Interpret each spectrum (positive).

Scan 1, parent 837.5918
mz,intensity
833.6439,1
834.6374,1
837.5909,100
Ion formula probably C42H86NaO14+. Another ion of the same compound would help confirm this. RT = 455 s

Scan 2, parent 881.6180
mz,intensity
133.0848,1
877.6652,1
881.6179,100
The ion is C44H90NaO15+. Another ion of the same compound would help confirm this. RT = 455 s

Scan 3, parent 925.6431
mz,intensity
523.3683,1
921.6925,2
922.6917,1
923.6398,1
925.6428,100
Ion formula probably C46H94NaO16+. Another ion of the same compound would help confirm this. RT = 455 s

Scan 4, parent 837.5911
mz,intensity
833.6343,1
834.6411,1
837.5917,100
Ion formula probably C42H86NaO14+. Another ion of the same compound would help confirm this. RT = 455 s

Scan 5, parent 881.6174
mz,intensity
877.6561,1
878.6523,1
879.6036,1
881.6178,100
Ion formula probably C44H90NaO15+. Another ion of the same compound would help confirm this. RT = 456 s

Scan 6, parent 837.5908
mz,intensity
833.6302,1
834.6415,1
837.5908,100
Ion formula probably C42H86NaO14+. Another ion of the same compound would help confirm this. RT = 456 s

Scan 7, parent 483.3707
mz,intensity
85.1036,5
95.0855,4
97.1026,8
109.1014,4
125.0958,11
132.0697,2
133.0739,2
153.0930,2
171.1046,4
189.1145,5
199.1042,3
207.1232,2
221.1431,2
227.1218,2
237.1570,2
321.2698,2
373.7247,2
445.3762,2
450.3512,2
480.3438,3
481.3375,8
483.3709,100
Low-mass fragments fit 125.0958 C8H13O+, 109.1014 C8H13+, 95.0855 C7H11+. RT = 457 s

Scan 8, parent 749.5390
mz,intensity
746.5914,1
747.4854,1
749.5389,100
Ion formula probably C38H78NaO12+. Another ion of the same compound would help confirm this. RT = 457 s
